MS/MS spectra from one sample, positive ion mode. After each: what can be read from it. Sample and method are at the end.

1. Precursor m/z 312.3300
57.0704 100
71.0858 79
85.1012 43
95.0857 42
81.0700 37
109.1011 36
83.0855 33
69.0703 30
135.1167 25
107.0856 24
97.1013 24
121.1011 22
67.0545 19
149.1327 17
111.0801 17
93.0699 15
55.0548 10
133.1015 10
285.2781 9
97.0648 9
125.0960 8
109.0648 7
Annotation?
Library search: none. No formula scored well. By mass alone: 109.1011 C8H13+, 107.0856 C8H11+, 97.1013 C7H13+, 95.0857 C7H11+, 93.0699 C7H9+, 85.1012 C6H13+, 83.0855 C6H11+, 81.0700 C6H9+, 71.0858 C5H11+, 69.0703 C5H9+, 67.0545 C5H7+, 57.0704 C4H9+, 55.0548 C4H7+. tR 0.4 min.

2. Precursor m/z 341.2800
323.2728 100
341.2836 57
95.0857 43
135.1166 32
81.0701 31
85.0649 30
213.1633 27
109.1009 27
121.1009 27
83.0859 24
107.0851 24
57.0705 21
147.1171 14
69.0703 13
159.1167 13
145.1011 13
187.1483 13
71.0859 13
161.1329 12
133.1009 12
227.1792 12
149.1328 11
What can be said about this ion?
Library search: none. No formula scored well. By mass alone: 161.1329 C12H17+, 149.1328 C11H17+, 147.1171 C11H15+, 135.1166 C10H15+, 109.1009 C8H13+, 107.0851 C8H11+, 95.0857 C7H11+, 83.0859 C6H11+, 81.0701 C6H9+, 71.0859 C5H11+, 69.0703 C5H9+, 57.0705 C4H9+. tR 0.5 min.

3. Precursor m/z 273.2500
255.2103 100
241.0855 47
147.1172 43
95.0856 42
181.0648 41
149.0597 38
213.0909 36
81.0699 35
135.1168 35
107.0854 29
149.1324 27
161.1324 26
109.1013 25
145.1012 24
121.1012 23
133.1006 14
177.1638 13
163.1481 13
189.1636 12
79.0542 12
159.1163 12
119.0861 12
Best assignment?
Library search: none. No formula scored well. tR 0.5 min.

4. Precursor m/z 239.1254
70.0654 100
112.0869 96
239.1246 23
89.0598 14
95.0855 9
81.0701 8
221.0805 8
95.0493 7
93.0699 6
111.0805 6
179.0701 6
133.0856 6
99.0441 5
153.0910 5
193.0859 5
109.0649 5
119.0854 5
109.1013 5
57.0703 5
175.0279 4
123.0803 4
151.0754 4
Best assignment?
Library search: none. No formula scored well. By mass alone: 95.0855 C7H11+, 89.0598 C4H9O2+, 81.0701 C6H9+, 70.0654 C4H8N+. Commonly read as 70.0654 (proline immonium), though other structures fit. tR 1.4 min.

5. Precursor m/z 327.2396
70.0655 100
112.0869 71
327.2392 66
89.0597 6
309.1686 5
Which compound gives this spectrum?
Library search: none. No formula scored well. By mass alone: 89.0597 C4H9O2+, 70.0655 C4H8N+. Commonly read as 70.0655 (proline immonium), though other structures fit. tR 1.9 min.

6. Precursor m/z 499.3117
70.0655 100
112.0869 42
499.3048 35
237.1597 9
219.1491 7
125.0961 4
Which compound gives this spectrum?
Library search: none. Ranked ion formulas (unconfirmed): C24H43N4O7+, score 0.61. The first would be C24H42N4O7 as [M+H]+. If C24H43N4O7+: fragments: 237.1597 C13H21N2O2+, 219.1491 C13H19N2O+, 112.0869 C5H10N3+, 70.0655 C4H8N+. tR 3.2 min.

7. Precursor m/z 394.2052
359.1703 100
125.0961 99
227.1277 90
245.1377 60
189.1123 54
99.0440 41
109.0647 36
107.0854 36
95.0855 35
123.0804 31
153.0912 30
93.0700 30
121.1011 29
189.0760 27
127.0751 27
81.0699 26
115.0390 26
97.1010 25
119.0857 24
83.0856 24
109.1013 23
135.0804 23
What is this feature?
Best ion formula, uncertain: C17H32NO9+. tR 3.2 min.
Peaks:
  81.0699 = C6H9+
  83.0856 = C6H11+
  93.0700 = C7H9+
  95.0855 = C7H11+
  97.1010 = C7H13+
  99.0440 = C5H7O2+
  107.0854 = C8H11+
  109.0647 = C7H9O+
  109.1013 = C8H13+
  115.0390 = C5H7O3+
  119.0857 = C9H11+
  127.0751 = C7H11O2+
  135.0804 = C9H11O+
  153.0912 = C9H13O2+
  189.0760 = C8H13O5+
  189.1123 = C9H17O4+
  227.1277 = C12H19O4+
  245.1377 = C12H21O5+
  359.1703 = C17H27O8+ (loss of H2O + NH3)

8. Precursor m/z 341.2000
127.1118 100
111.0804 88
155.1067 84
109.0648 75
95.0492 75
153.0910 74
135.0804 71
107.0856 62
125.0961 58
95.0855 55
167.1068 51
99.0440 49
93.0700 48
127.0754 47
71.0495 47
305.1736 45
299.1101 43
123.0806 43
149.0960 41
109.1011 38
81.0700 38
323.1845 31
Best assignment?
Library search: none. Ranked ion formulas (unconfirmed): C16H29N4O2S+, score 0.17. By mass alone: 109.1011 C8H13+, 107.0856 C8H11+, 95.0855 C7H11+, 93.0700 C7H9+, 81.0700 C6H9+, 71.0495 C4H7O+. tR 3.4 min.

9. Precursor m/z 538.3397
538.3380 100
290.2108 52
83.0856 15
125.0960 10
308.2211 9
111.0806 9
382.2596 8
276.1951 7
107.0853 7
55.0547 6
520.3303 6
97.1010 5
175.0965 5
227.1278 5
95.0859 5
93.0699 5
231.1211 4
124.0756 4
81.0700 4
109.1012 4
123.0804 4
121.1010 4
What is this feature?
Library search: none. No formula scored well. Neutral losses: H2O to 520.3303. By mass alone: 109.1012 C8H13+, 107.0853 C8H11+, 97.1010 C7H13+, 95.0859 C7H11+, 93.0699 C7H9+, 83.0856 C6H11+, 81.0700 C6H9+, 55.0547 C4H7+. tR 4.0 min.

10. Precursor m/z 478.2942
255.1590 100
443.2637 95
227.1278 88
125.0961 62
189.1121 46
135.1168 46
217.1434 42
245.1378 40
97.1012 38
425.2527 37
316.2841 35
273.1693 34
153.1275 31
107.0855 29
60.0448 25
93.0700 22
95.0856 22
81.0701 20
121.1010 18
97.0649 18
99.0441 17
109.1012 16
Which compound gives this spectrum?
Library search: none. No formula scored well. By mass alone: 135.1168 C10H15+, 109.1012 C8H13+, 107.0855 C8H11+, 97.1012 C7H13+, 95.0856 C7H11+, 93.0700 C7H9+, 81.0701 C6H9+, 60.0448 C2H6NO+. tR 4.5 min.

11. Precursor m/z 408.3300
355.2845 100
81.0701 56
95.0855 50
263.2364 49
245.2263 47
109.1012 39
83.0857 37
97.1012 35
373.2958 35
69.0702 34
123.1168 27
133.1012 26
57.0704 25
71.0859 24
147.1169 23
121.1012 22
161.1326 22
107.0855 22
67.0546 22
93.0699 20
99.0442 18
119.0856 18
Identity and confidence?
Ion C21H46NO6+, likely [M+NH4]+ of C21H42O6; structure open. This scan alone may not settle the call. tR 4.8 min.
Peaks:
  57.0704 = C4H9+
  67.0546 = C5H7+
  69.0702 = C5H9+
  71.0859 = C5H11+
  81.0701 = C6H9+
  83.0857 = C6H11+
  93.0699 = C7H9+
  95.0855 = C7H11+
  97.1012 = C7H13+
  99.0442 = C5H7O2+
  107.0855 = C8H11+
  109.1012 = C8H13+
  119.0856 = C9H11+
  123.1168 = C9H15+
  147.1169 = C11H15+
  161.1326 = C12H17+
  245.2263 = C18H29+
  263.2364 = C18H31O+
  355.2845 = C21H39O4+ (loss of 2 H2O + NH3)
  373.2958 = C21H41O5+ (loss of H2O + NH3)

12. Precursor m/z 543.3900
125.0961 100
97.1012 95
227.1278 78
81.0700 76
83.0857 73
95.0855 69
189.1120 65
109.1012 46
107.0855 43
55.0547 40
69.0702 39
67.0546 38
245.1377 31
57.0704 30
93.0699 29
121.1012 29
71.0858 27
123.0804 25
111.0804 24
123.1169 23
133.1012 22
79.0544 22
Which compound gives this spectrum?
Best ion formula, uncertain: C30H55O8+. tR 5.2 min.
Peaks:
  55.0547 = C4H7+
  57.0704 = C4H9+
  67.0546 = C5H7+
  69.0702 = C5H9+
  71.0858 = C5H11+
  79.0544 = C6H7+
  81.0700 = C6H9+
  83.0857 = C6H11+
  93.0699 = C7H9+
  95.0855 = C7H11+
  97.1012 = C7H13+
  107.0855 = C8H11+
  109.1012 = C8H13+
  111.0804 = C7H11O+
  123.1169 = C9H15+
  189.1120 = C9H17O4+
  227.1278 = C12H19O4+
  245.1377 = C12H21O5+

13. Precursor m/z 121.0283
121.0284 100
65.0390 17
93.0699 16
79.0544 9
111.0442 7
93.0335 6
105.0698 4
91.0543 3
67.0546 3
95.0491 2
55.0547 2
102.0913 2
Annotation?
[M+H-H2O]+ of C7H6O3; a weak lead is Salicylic acid, O=C(O)c1ccccc1O or something close to it. tR 5.4 min.

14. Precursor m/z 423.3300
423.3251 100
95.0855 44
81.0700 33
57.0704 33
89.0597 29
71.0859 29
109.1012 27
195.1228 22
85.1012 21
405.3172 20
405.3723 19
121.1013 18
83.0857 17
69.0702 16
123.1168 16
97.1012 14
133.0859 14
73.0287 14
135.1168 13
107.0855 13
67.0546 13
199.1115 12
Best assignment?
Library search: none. Ranked ion formulas (unconfirmed): C22H47O7+, score 0.86. The first would be C22H46O7 as [M+H]+. If C22H47O7+: fragments: 195.1228 C8H19O5+, 135.1168 C10H15+, 123.1168 C9H15+, 109.1012 C8H13+, 107.0855 C8H11+, 97.1012 C7H13+, 95.0855 C7H11+, 89.0597 C4H9O2+, 85.1012 C6H13+, 83.0857 C6H11+, 81.0700 C6H9+, 73.0287 C3H5O2+, 71.0859 C5H11+, 69.0702 C5H9+, 67.0546 C5H7+, 57.0704 C4H9+. tR 5.8 min.

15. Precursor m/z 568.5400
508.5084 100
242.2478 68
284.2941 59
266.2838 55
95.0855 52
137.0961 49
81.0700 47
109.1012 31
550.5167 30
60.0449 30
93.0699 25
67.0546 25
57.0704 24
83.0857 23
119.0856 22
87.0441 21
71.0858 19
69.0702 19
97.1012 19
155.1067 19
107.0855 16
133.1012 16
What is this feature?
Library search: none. Ranked ion formulas (unconfirmed): C34H70N3O3+, score 0.10. By mass alone: 119.0856 C9H11+, 109.1012 C8H13+, 107.0855 C8H11+, 97.1012 C7H13+, 95.0855 C7H11+, 93.0699 C7H9+, 87.0441 C4H7O2+, 83.0857 C6H11+, 81.0700 C6H9+, 71.0858 C5H11+, 69.0702 C5H9+, 67.0546 C5H7+, 60.0449 C2H6NO+, 57.0704 C4H9+. tR 6.0 min.

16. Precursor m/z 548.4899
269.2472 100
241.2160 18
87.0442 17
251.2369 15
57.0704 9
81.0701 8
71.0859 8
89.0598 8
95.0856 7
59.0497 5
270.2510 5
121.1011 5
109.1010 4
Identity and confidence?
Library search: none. Ranked ion formulas (unconfirmed): C31H66NO6+, score 0.14. By mass alone: 95.0856 C7H11+, 89.0598 C4H9O2+, 87.0442 C4H7O2+, 81.0701 C6H9+, 71.0859 C5H11+, 59.0497 C3H7O+, 57.0704 C4H9+. tR 6.3 min.

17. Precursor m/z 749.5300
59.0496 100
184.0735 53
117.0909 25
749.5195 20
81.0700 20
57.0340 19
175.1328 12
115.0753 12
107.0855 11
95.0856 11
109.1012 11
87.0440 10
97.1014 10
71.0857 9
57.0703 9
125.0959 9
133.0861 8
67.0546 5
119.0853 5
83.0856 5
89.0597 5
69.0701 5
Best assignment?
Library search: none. Ranked ion formulas (unconfirmed): C40H78O10P+, score 0.31. By mass alone: 119.0853 C9H11+, 109.1012 C8H13+, 107.0855 C8H11+, 97.1014 C7H13+, 95.0856 C7H11+, 87.0440 C4H7O2+, 81.0700 C6H9+, 71.0857 C5H11+, 67.0546 C5H7+, 59.0496 C3H7O+, 57.0703 C4H9+, 57.0340 C3H5O+. tR 6.6 min.

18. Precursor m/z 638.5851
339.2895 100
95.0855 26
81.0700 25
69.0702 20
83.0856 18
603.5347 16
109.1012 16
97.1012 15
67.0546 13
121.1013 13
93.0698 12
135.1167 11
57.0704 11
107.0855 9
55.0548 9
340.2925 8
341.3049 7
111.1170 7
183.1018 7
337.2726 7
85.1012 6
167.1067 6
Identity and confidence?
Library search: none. No formula scored well. By mass alone: 135.1167 C10H15+, 111.1170 C8H15+, 109.1012 C8H13+, 107.0855 C8H11+, 97.1012 C7H13+, 95.0855 C7H11+, 93.0698 C7H9+, 85.1012 C6H13+, 83.0856 C6H11+, 81.0700 C6H9+, 69.0702 C5H9+, 67.0546 C5H7+, 57.0704 C4H9+, 55.0548 C4H7+. tR 6.6 min.

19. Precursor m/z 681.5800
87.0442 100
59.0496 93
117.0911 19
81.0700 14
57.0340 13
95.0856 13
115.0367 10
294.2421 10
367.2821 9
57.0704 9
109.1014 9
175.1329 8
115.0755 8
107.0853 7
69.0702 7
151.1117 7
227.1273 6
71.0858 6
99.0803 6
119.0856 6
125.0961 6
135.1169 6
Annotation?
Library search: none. Ranked ion formulas (unconfirmed): C45H77O4+, score 0.50. By mass alone: 135.1169 C10H15+, 119.0856 C9H11+, 109.1014 C8H13+, 107.0853 C8H11+, 95.0856 C7H11+, 87.0442 C4H7O2+, 81.0700 C6H9+, 71.0858 C5H11+, 69.0702 C5H9+, 59.0496 C3H7O+, 57.0704 C4H9+, 57.0340 C3H5O+. tR 6.7 min.

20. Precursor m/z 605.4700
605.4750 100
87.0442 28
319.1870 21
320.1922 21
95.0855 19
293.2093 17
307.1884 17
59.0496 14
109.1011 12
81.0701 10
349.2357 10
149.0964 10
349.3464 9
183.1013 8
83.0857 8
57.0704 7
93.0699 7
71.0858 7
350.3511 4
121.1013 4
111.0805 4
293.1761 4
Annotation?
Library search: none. No formula scored well. By mass alone: 149.0964 C10H13O+, 109.1011 C8H13+, 95.0855 C7H11+, 93.0699 C7H9+, 87.0442 C4H7O2+, 83.0857 C6H11+, 81.0701 C6H9+, 71.0858 C5H11+, 59.0496 C3H7O+, 57.0704 C4H9+. tR 6.8 min.

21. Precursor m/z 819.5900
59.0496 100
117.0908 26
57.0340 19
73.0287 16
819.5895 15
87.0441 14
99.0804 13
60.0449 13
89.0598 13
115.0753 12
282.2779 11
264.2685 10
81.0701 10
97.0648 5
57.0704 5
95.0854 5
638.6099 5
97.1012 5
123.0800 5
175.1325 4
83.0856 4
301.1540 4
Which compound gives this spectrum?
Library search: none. No formula scored well. By mass alone: 89.0598 C4H9O2+, 87.0441 C4H7O2+, 81.0701 C6H9+, 73.0287 C3H5O2+, 60.0449 C2H6NO+, 59.0496 C3H7O+, 57.0704 C4H9+, 57.0340 C3H5O+. tR 6.8 min.

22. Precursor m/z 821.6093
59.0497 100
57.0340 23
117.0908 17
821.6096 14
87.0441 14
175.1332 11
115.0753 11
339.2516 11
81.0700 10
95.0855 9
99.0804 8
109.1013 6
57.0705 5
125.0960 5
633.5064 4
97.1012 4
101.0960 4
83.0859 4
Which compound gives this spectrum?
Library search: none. No formula scored well. By mass alone: 109.1013 C8H13+, 95.0855 C7H11+, 87.0441 C4H7O2+, 81.0700 C6H9+, 59.0497 C3H7O+, 57.0705 C4H9+, 57.0340 C3H5O+. tR 7.0 min.

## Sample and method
Organism: Homo sapiens
MS platform: Q Exactive
Material: anal region
Method: C18 positive ESI, Q Exactive
Clinical group: healthy
Extract: ethanol-water (9:1)
Study: Amerindians UrbanizationGradient
Accession: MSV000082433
